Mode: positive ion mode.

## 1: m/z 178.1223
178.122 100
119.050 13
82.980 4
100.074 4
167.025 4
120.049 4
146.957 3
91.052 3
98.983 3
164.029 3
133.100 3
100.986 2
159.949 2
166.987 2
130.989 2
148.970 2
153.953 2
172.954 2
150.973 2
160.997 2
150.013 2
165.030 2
C11H16NO+; most likely C11H15NO as [M+H]+. No structure assigned. Eluted at 98 s.

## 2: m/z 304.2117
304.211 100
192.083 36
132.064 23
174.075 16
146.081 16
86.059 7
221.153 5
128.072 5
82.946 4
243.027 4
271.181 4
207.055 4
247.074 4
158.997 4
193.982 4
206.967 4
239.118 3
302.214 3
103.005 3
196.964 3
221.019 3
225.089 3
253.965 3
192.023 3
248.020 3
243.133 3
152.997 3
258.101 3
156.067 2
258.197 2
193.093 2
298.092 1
No annotation. Eluted at 160 s.

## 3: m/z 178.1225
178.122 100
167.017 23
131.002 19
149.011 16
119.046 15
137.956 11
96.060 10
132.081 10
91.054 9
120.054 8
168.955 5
Composition C11H16NO+; not identified further. A better scan would help confirm this. Eluted at 155 s.

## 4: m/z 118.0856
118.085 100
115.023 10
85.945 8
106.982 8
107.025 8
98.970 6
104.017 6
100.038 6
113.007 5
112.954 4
Composition C5H12NO2+; not identified further. A better scan would help confirm this. Eluted at 142 s.

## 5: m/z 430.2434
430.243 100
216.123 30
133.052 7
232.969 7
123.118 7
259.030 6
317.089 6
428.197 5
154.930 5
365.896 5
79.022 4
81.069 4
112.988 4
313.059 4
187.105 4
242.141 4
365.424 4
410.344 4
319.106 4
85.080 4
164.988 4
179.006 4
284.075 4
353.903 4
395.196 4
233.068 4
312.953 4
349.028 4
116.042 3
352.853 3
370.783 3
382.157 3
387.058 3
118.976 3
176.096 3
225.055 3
Composition C21H36NO8+; not identified further. A better scan would help confirm this. Eluted at 137 s.

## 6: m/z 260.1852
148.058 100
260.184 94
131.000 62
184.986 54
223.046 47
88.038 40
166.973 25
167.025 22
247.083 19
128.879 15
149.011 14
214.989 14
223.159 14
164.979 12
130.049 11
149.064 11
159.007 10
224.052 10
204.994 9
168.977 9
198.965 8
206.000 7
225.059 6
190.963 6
Ion formula probably C13H26NO4+. A better scan would help confirm this. Some main peaks are unassigned, so the spectrum may be mixed. Eluted at 160 s.

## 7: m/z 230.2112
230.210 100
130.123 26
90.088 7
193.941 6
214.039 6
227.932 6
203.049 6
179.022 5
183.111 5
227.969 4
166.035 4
Ion formula probably C13H28NO2+. Eluted at 111 s.

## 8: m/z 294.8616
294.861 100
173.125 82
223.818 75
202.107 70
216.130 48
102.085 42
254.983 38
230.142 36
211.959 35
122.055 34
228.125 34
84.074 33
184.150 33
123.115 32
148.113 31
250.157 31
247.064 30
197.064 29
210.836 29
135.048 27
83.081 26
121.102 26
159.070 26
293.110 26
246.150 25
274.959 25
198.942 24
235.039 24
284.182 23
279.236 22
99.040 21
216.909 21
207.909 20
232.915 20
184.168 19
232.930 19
Not annotated. Eluted at 123 s.

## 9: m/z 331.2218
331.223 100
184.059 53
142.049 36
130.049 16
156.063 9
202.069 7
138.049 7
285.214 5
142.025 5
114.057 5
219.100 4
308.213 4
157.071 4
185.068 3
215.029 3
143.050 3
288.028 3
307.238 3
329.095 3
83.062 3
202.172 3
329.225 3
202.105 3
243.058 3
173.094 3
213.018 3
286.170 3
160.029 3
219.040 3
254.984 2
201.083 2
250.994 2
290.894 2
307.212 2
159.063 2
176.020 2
Composition C16H31N2O5+; not identified further. A better scan would help confirm this. Eluted at 156 s.

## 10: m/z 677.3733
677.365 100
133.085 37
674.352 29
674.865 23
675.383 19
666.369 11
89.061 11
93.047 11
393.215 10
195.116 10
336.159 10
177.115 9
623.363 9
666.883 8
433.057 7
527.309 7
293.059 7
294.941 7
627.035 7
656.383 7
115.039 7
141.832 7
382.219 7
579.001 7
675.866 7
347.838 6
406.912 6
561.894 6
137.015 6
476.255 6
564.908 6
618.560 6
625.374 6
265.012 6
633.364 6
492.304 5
Unknown. Eluted at 143 s.

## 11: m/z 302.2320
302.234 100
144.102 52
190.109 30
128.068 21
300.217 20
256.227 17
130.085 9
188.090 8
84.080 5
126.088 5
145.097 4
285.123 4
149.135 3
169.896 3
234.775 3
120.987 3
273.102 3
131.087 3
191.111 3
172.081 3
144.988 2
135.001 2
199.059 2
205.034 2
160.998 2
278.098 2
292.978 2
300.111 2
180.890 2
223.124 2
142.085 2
Ion formula probably C16H32NO4+. A better scan would help confirm this. Eluted at 169 s.
Peak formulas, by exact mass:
  m/z 84.080 C5H10N+
  m/z 130.085 C6H12NO2+ (C10H20O2 lost)
  m/z 142.085 C7H12NO2+ (C9H20O2 lost)
  m/z 144.102 C7H14NO2+ (C9H18O2 lost)
  m/z 188.090 C8H14NO4+ (C8H18 lost)
  m/z 256.227 C15H30NO2+ (CH2O2 lost)
  m/z 302.234 C16H32NO4+ precursor

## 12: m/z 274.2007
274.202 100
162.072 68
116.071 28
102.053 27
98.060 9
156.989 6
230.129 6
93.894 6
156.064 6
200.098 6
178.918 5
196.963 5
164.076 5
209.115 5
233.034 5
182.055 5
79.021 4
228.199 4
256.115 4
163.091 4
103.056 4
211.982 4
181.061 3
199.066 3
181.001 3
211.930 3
Ion formula probably C14H28NO4+. A better scan would help confirm this. Eluted at 161 s.

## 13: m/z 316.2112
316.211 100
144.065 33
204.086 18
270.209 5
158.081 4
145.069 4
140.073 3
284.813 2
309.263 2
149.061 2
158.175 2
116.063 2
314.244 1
C16H30NO5+; most likely C16H29NO5 as [M+H]+. No structure assigned. A better scan would help confirm this. Eluted at 160 s.
Peak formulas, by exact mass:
  m/z 144.065 C6H10NO3+ (C10H20O2 lost)
  m/z 158.081 C7H12NO3+ (C9H18O2 lost)
  m/z 204.086 C8H14NO5+ (C8H16 lost)
  m/z 316.211 C16H30NO5+ precursor

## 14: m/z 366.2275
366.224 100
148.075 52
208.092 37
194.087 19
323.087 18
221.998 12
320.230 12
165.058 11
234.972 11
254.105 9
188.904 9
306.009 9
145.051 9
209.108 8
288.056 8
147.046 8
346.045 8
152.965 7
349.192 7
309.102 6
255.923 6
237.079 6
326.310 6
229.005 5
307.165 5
Ion formula probably C20H32NO5+. Eluted at 169 s.

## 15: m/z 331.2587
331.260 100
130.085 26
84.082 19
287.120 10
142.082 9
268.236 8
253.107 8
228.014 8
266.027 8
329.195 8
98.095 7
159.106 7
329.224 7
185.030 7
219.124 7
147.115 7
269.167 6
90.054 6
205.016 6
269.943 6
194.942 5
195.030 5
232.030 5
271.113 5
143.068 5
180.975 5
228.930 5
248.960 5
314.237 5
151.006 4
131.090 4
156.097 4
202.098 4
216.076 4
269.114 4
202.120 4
Composition C17H35N2O4+; not identified further. A better scan would help confirm this. Eluted at 147 s.

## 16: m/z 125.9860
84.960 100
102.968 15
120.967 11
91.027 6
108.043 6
Likely calcium adduct ion: CaC3H4NO2+. A better scan would help confirm this. Eluted at 33 s.

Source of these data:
Organism: Mus musculus
Acquired on: Bruker impact HD (Q-TOF)
Preparation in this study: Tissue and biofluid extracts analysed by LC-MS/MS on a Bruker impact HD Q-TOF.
Run details: time: embryonic day 17.5
Title: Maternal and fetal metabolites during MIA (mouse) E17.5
Tags: Microbiome, pregnancy, fetomaternal
